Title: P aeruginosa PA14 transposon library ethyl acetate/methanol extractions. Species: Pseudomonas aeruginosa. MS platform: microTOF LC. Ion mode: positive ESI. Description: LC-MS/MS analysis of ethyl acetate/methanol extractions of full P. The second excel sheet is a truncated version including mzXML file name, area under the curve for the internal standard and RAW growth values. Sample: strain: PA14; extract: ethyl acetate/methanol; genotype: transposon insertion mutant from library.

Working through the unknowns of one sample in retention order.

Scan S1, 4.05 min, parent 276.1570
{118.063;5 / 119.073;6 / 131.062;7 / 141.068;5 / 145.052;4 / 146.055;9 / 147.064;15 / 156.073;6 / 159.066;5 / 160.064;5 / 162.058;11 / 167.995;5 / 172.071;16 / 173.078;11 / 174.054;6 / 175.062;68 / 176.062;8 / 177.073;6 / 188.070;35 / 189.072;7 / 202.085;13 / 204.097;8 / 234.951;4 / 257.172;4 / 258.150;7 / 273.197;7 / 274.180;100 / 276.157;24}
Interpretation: The ion is C16H22NO3+.

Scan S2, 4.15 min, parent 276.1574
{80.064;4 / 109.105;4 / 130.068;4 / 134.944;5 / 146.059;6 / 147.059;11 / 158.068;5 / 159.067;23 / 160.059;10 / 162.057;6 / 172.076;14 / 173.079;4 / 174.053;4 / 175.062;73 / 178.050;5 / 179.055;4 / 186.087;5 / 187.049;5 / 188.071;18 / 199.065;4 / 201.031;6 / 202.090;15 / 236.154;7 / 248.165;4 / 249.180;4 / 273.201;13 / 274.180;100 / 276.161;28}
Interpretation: The ion is C16H22NO3+.

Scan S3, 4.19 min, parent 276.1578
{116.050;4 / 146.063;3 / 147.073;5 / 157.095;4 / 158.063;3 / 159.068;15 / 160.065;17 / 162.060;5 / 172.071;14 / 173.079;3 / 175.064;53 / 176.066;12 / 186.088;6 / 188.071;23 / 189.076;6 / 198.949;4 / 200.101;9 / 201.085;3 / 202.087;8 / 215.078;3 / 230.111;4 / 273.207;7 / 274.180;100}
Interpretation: Ion formula probably C16H22NO3+. A better scan would help confirm this. Some main peaks are unassigned, so the spectrum may be mixed.

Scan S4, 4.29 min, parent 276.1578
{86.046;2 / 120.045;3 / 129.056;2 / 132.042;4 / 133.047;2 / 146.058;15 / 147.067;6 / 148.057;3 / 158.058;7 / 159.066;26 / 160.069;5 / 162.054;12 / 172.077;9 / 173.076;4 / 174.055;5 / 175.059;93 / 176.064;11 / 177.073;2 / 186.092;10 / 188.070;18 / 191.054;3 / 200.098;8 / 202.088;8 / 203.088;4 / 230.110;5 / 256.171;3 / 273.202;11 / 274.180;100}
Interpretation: The ion is C16H22NO3+. Some main peaks are unassigned, so the spectrum may be mixed.

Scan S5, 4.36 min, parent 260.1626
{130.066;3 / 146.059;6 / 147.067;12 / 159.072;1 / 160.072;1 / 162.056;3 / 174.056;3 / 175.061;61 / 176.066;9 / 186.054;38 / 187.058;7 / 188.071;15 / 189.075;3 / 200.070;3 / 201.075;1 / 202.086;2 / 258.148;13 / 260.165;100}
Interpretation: Likely formula C16H21NO2 ([M+H]+, ion C16H22NO2+).
Ranked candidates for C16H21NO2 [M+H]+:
2-heptyl-3-hydroxy-4(1H)-Quinolone, CCCCCCCc1nc2ccccc2c(O)c1O 0.38
something else 0.62
Annotated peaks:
130.066: C9H8N+
146.059: C9H8NO+
162.056: C9H8NO2+
174.056: C10H8NO2+
188.071: C11H10NO2+
260.165: C16H22NO2+ precursor

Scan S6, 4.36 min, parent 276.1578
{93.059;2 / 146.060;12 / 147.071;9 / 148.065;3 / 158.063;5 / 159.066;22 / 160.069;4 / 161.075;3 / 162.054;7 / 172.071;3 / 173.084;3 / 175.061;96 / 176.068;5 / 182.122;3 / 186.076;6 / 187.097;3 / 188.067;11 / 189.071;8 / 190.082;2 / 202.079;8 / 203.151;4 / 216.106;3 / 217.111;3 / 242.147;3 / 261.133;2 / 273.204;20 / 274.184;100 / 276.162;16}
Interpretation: The ion is C16H22NO3+. A better scan would help confirm this. Some main peaks are unassigned, so the spectrum may be mixed.

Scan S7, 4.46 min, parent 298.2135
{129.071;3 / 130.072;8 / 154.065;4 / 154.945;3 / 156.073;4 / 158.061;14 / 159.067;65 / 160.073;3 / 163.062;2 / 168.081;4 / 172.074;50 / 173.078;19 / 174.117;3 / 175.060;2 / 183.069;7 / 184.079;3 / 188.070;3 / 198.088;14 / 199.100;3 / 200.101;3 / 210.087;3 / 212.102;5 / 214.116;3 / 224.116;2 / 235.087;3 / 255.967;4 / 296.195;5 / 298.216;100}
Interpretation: [M+H]+ of C20H27NO; a weak lead is CCCCCCCCC=CCc1cc(=O)c2ccccc2[nH]1 or something close to it. Likely class: Quinolines and derivatives.
Ranked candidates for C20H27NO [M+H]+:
CCCCCCCCC=CCc1cc(=O)c2ccccc2[nH]1 0.51
2-[(E)-dec-1-enyl]-1-methylquinolin-4-one, CCCCCCCCC=Cc1cc(=O)c2ccccc2n1C 0.06
2-octyl-1-prop-1-enylquinolin-4-one, CC=Cn1c(CCCCCCCC)cc(=O)c2ccccc21 0.04
something else 0.39
Annotated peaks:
129.071: C10H9+
154.065: C11H8N+
158.061: C10H8NO+
168.081: C12H10N+
172.074: C11H10NO+
298.216: C20H28NO+ precursor

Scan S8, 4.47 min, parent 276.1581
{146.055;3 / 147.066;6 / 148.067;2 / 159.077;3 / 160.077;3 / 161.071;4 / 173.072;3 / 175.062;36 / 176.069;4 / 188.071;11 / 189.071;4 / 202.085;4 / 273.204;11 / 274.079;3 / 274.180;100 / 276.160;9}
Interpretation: The ion is C16H22NO3+. Some main peaks are unassigned, so the spectrum may be mixed.

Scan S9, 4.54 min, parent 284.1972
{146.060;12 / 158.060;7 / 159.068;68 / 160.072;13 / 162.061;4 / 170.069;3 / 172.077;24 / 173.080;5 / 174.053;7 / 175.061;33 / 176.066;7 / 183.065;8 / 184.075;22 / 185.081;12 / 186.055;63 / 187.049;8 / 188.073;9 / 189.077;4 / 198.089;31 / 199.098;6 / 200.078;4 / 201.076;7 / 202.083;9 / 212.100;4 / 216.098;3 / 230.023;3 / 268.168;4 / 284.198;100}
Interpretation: Likely calcium adduct ion: CaC13H30N3O+.

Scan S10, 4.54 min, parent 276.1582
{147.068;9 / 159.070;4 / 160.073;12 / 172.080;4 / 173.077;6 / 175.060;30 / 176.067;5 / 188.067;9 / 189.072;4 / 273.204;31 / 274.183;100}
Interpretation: Ion formula probably C16H22NO3+. A better scan would help confirm this. Some main peaks are unassigned, so the spectrum may be mixed.

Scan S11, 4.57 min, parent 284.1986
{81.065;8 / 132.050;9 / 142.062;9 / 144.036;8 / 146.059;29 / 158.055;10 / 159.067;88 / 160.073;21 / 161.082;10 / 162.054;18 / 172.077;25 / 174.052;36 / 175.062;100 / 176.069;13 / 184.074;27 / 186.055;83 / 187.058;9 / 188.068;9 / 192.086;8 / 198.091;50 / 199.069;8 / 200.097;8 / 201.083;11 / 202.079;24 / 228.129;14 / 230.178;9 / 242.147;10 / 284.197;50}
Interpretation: Likely formula C19H25NO ([M+H]+, ion C19H26NO+). Some main peaks are unassigned, so the spectrum may be mixed.

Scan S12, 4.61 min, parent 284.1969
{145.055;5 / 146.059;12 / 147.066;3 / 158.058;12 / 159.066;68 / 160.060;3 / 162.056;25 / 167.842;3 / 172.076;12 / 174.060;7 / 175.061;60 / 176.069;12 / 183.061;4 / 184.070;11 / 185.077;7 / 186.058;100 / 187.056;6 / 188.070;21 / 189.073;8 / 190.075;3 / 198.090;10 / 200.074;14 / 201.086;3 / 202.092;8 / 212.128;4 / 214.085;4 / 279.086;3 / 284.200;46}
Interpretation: Likely calcium adduct ion: CaC13H30N3O+.

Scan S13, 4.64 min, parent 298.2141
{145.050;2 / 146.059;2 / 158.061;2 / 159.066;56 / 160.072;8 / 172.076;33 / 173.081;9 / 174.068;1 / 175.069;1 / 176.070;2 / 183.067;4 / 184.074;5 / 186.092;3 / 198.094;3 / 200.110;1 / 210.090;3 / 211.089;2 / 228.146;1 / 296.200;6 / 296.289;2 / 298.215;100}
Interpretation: [M+H]+ of C20H27NO; a weak lead is CCCCCCCCC=CCc1cc(=O)c2ccccc2[nH]1 or something close to it. Likely class: Quinolines and derivatives.
Ranked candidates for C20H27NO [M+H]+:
CCCCCCCCC=CCc1cc(=O)c2ccccc2[nH]1 0.51
2-[(E)-dec-1-enyl]-1-methylquinolin-4-one, CCCCCCCCC=Cc1cc(=O)c2ccccc2n1C 0.06
2-octyl-1-prop-1-enylquinolin-4-one, CC=Cn1c(CCCCCCCC)cc(=O)c2ccccc21 0.04
something else 0.39
Annotated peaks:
158.061: C10H8NO+
172.076: C11H10NO+
184.074: C12H10NO+
186.092: C12H12NO+
298.215: C20H28NO+ precursor

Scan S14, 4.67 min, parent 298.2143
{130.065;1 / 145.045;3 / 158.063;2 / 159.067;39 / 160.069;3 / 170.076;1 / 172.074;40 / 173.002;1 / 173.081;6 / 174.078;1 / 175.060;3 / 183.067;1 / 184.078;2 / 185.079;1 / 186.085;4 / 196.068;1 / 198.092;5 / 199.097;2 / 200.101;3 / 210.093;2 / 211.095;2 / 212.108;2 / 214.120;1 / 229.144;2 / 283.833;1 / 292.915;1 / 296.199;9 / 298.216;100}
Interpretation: [M+H]+ of C20H27NO; a weak lead is CCCCCCCCC=CCc1cc(=O)c2ccccc2[nH]1 or something close to it. Likely class: Quinolines and derivatives.
Ranked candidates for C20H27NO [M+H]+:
CCCCCCCCC=CCc1cc(=O)c2ccccc2[nH]1 0.51
2-[(E)-dec-1-enyl]-1-methylquinolin-4-one, CCCCCCCCC=Cc1cc(=O)c2ccccc2n1C 0.06
2-octyl-1-prop-1-enylquinolin-4-one, CC=Cn1c(CCCCCCCC)cc(=O)c2ccccc21 0.04
something else 0.39
Annotated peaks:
172.074: C11H10NO+
184.078: C12H10NO+
198.092: C13H12NO+
212.108: C14H14NO+
298.216: C20H28NO+ precursor

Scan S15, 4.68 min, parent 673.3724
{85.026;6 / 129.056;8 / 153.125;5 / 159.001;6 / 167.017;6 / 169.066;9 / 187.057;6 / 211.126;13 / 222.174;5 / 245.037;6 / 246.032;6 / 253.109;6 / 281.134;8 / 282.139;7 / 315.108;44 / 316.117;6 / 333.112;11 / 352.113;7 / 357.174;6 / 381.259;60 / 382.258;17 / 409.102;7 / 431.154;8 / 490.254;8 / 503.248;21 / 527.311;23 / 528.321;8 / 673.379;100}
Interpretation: Ion formula probably C32H58NaO13+. A better scan would help confirm this.
Ranked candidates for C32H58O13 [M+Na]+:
Rha-Rha-C10-C10, CCCCCCCC(CC(=O)O)OC(=O)CC(CCCCCCC)OC1OC(C)C(O)C(O)C1OC1OC(C)C(O)C(O)C1O 0.21
CCCCCCCC(CC(=O)O)OC(=O)CC(CCCCCCC)OC1OC(C)C(O)C(OC2OC(C)C(O)C(O)C2O)C1O 0.06
CCCCCC(C)C(CC(=O)O)OC(=O)CC(OC1OC(C)C(O)C(O)C1OC1OC(C)C(O)C(O)C1O)C(C)CCCCC 0.04
something else 0.69
Annotated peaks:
85.026: C2H6NaO2+
129.056: C6H9O3+
153.125: C8H18NaO+
167.017: C4H7O7+
169.066: C12H9O+
187.057: C6H12NaO5+
253.109: C13H17O5+
357.174: C14H29O10+
431.154: C17H28NaO11+
527.311: C24H47O12+
673.379: C32H58NaO13+ precursor
